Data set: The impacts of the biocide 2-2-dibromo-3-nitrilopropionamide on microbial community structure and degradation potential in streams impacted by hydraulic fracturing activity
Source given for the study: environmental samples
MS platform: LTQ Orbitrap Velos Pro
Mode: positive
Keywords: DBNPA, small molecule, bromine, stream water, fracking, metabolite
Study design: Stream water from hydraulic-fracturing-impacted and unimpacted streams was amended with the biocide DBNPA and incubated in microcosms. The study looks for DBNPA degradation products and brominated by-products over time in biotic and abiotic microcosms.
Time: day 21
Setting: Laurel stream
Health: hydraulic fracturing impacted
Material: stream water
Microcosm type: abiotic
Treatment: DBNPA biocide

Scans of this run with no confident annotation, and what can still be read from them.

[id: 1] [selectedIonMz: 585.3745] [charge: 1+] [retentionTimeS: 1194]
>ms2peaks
> 485.3587/100 <C26H49N2O6+>
> 385.2699/71 <C20H37N2O5+>
> 284.1857/69 <C15H26NO4+>
> 467.3483/60 <C26H47N2O5+>
> 402.2123/46 <C19H32NO8+>
> 202.1076/22 <C9H16NO4+>
> 302.1964/18 <C15H28NO5+>
> 524.3228/5 <C28H46NO8+>
> 485.2862/4 <C24H41N2O8+>
END
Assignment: Best ion formula, uncertain: C30H53N2O9+.

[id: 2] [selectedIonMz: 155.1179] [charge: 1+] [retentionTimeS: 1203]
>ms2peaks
> 112.0757/100 <C6H10NO+>
> 137.1073/22 <C8H13N2+>
> 138.0743/12
> 138.0912/5 <C8H12NO+>
END
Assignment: Likely formula C8H14N2O ([M+H]+, ion C8H15N2O+).

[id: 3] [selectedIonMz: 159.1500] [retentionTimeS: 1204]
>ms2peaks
> 141.1104/100
> 115.1229/49 <C6H15N2+>
> 142.1226/43 <C8H16NO+>
> 115.0946/34
> 116.1070/34 <C6H14NO+>
> 141.1387/22 <C8H17N2+>
> 72.0808/16 <C4H10N+>
> 98.0963/15 <C6H12N+>
> 114.0914/15 <C6H12NO+>
> 142.0860/9
> 96.9609/8
> 136.0055/8
> 117.9949/7
> 114.0634/6
> 94.1178/5
> 100.0757/5 <C5H10NO+>
> 109.9480/5
> 140.9524/5
END
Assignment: Best ion formula, uncertain: C8H19N2O+. This spectrum alone may not be enough to confirm it.

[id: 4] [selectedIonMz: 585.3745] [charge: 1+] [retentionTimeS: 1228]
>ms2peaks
> 485.3587/100 <C26H49N2O6+>
> 467.3483/53 <C26H47N2O5+>
> 284.1857/43 <C15H26NO4+>
> 385.2700/41 <C20H37N2O5+>
> 402.2124/36 <C19H32NO8+>
> 302.1963/17 <C15H28NO5+>
> 202.1075/17 <C9H16NO4+>
> 524.3221/5 <C28H46NO8+>
END
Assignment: Best ion formula, uncertain: C30H53N2O9+.

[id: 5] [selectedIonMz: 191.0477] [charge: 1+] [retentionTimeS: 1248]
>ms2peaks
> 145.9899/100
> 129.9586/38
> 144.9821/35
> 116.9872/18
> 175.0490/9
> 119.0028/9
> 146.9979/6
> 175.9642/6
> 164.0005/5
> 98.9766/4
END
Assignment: Likely metal adduct ion.

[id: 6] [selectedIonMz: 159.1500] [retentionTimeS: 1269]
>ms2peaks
> 141.1104/100
> 142.1227/49 <C8H16NO+>
> 116.1070/46 <C6H14NO+>
> 115.1230/40 <C6H15N2+>
> 115.0946/36
> 141.1386/23 <C8H17N2+>
> 98.0965/16 <C6H12N+>
> 72.0807/14 <C4H10N+>
> 96.9608/13
> 114.0913/12 <C6H12NO+>
> 142.0863/9
> 136.0052/8
> 114.0630/7
> 117.9947/7
> 150.9407/6
> 140.0789/6
> 113.1158/6
> 59.0766/5
END
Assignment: Best ion formula, uncertain: C8H19N2O+. This spectrum alone may not be enough to confirm it.

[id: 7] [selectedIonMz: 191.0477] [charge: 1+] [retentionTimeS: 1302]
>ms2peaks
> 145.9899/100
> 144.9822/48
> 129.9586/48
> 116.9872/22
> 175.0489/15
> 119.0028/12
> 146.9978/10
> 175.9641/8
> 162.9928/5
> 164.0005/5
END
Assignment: Likely metal adduct ion.

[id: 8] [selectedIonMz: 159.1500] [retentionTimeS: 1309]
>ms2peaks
> 141.1103/100
> 116.1070/36 <C6H14NO+>
> 142.1228/36 <C8H16NO+>
> 115.1230/34 <C6H15N2+>
> 115.0946/30
> 141.1387/22 <C8H17N2+>
> 98.0965/15 <C6H12N+>
> 72.0807/12 <C4H10N+>
> 114.0914/12 <C6H12NO+>
> 96.9610/7
> 142.0866/6
> 114.0633/5
> 136.0054/5
> 142.0947/4
> 120.0241/4
END
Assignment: Best ion formula, uncertain: C8H19N2O+. This spectrum alone may not be enough to confirm it.

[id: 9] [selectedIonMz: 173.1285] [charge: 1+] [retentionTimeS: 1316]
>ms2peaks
> 155.1178/100 <C8H15N2O+>
> 114.0914/77 <C6H12NO+>
> 155.0703/39
> 86.0838/38
> 87.0915/36 <C4H11N2+>
> 156.1016/24 <C8H14NO2+>
> 112.0756/24 <C6H10NO+>
> 128.1434/20
> 100.1121/18 <C6H14N+>
> 128.1073/10 <C7H14NO+>
> 111.0438/10
> 128.8640/7
> 167.7952/6
> 72.0830/6
> 141.0540/6
> 89.0418/6
END
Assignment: Likely formula C8H16N2O2 ([M+H]+, ion C8H17N2O2+).

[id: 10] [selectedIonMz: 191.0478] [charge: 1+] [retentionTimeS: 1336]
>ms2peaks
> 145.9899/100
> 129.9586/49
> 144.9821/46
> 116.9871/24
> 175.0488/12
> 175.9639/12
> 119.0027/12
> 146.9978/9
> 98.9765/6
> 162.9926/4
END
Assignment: Likely metal adduct ion.

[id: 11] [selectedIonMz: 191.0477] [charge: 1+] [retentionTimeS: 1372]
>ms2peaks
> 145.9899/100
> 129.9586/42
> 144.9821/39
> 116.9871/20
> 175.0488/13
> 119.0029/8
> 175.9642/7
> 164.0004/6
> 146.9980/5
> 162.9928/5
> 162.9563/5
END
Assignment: Likely metal adduct ion.

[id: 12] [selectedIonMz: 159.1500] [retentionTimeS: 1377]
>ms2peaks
> 141.1104/100
> 142.1227/58 <C8H16NO+>
> 115.1230/55 <C6H15N2+>
> 116.1070/48 <C6H14NO+>
> 115.0947/41
> 141.1387/24 <C8H17N2+>
> 72.0807/21 <C4H10N+>
> 98.0963/20 <C6H12N+>
> 114.0912/14 <C6H12NO+>
> 136.0054/11
> 96.9608/11
> 142.0862/9
> 131.0525/8
> 130.8871/7
> 128.9506/7
> 151.0669/6
> 69.0921/6
> 65.9720/6
END
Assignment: Best ion formula, uncertain: C8H19N2O+. This spectrum alone may not be enough to confirm it.

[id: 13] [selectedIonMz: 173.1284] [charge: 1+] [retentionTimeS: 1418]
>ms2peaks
> 155.1179/100 <C8H15N2O+>
> 114.0914/64 <C6H12NO+>
> 155.0702/63
> 87.0915/43 <C4H11N2+>
> 86.0838/27
> 111.0442/17
> 100.1118/16 <C6H14N+>
> 156.1018/16 <C8H14NO2+>
> 128.1436/12
> 112.0757/10 <C6H10NO+>
> 157.9453/7
> 136.0059/7
> 65.0534/6
> 97.0371/6
> 69.9418/5
> 105.9807/5
> 108.1244/5
> 117.0251/5
END
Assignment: Likely formula C8H16N2O2 ([M+H]+, ion C8H17N2O2+).

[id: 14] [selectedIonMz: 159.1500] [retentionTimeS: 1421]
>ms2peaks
> 141.1104/100
> 115.1230/54 <C6H15N2+>
> 115.0946/43
> 142.1226/41 <C8H16NO+>
> 116.1070/37 <C6H14NO+>
> 98.0967/16 <C6H12N+>
> 96.9611/14
> 114.0915/14 <C6H12NO+>
> 141.1386/12 <C8H17N2+>
> 72.0806/12 <C4H10N+>
> 142.0945/10
> 136.0060/9
> 142.0862/9
> 126.8923/7
> 125.0298/7
> 151.9716/6
> 101.0793/6
> 151.0331/6
END
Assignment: Best ion formula, uncertain: C8H19N2O+. This spectrum alone may not be enough to confirm it.

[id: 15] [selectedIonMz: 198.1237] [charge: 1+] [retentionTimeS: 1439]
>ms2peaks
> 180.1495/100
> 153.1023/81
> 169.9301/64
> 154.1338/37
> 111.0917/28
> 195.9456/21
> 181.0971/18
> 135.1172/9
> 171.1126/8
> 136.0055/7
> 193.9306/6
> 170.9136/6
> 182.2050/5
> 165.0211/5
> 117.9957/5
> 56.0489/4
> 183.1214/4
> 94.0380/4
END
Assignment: The ion is C9H16N3O2+. Much of the strong signal is not assigned to this ion.

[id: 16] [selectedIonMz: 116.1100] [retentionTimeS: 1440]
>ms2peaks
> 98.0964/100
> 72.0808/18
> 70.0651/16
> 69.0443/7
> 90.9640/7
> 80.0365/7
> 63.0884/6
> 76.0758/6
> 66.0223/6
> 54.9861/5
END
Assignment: Formula: undetermined. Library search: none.

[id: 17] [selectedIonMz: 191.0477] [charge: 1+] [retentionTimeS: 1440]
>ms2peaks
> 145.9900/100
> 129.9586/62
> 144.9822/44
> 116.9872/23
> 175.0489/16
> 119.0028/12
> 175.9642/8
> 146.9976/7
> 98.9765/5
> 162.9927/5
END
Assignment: Likely metal adduct ion.

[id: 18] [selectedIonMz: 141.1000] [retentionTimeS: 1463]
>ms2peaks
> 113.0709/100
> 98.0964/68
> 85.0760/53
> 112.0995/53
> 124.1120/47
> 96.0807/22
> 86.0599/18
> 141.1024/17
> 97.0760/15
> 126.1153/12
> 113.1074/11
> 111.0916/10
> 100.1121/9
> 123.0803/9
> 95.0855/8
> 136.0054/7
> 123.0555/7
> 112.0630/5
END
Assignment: By mass alone: 97.0760 C5H9N2+, 85.0760 C4H9N2+. Formula: undetermined. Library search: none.

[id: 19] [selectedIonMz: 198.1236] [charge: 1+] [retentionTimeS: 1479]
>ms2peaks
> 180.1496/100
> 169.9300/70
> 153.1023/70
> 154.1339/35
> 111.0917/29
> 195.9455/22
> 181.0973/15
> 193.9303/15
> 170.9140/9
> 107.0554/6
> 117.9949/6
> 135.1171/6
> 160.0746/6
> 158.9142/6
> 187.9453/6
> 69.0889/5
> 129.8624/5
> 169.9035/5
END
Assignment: The ion is C9H16N3O2+. Much of the strong signal is not assigned to this ion.

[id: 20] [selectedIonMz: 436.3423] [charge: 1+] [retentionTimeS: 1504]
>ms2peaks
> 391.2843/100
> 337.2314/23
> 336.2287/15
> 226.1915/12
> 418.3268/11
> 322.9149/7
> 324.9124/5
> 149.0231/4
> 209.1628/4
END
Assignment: Mass differences fit C2H7N to 391.2843. Candidate ion formulas, none certain: C26H46NO4+ (score 0.26, explains 39%). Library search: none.

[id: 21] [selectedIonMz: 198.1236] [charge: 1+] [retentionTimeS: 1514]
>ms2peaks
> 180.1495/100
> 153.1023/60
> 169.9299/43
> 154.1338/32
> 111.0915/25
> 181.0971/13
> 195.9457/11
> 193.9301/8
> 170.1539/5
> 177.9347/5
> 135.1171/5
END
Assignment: The ion is C9H16N3O2+. Much of the strong signal is not assigned to this ion.

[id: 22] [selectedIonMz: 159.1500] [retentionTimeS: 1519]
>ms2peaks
> 141.1104/100
> 115.1230/54 <C6H15N2+>
> 142.1226/38 <C8H16NO+>
> 116.1070/33 <C6H14NO+>
> 115.0947/24
> 98.0964/19 <C6H12N+>
> 141.1385/17 <C8H17N2+>
> 96.9610/14
> 136.0058/11
> 114.0915/11 <C6H12NO+>
> 72.0807/9 <C4H10N+>
> 50.0339/7
> 99.9397/6
> 137.0289/6
> 67.9230/6
> 77.9233/6
> 73.9458/6
> 135.0691/5
END
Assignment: Best ion formula, uncertain: C8H19N2O+. This spectrum alone may not be enough to confirm it.

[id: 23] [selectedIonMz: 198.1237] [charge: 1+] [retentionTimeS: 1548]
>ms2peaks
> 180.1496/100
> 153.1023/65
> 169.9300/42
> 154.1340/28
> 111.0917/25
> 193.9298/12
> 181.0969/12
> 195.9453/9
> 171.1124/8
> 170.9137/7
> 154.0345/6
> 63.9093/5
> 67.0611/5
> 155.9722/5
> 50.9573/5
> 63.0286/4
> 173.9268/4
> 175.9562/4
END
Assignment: The ion is C9H16N3O2+. Much of the strong signal is not assigned to this ion.

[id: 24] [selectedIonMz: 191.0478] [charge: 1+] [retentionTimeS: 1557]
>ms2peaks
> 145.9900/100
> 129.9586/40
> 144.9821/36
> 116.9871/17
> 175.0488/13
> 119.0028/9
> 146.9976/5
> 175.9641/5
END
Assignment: Likely metal adduct ion.

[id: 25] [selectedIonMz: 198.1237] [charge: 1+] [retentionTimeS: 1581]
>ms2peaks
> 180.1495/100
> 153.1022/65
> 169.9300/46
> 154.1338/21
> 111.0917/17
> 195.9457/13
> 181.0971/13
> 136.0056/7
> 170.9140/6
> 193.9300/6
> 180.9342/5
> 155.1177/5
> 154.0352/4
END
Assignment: The ion is C9H16N3O2+. Much of the strong signal is not assigned to this ion.
